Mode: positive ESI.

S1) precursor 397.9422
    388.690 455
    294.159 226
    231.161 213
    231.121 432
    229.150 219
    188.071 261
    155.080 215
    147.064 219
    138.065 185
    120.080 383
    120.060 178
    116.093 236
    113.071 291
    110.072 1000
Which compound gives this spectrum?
Small ions: 113.071 C5H9N2O+. Formula: undetermined. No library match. Observed at 3.4 min.

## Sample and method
Source: Homo sapiens
Acquired on: maXis
This injection: material: sputum; method: C18 reversed-phase, positive ESI, maXis qTOF
Project: Cross Sectional CF Sputum Samples
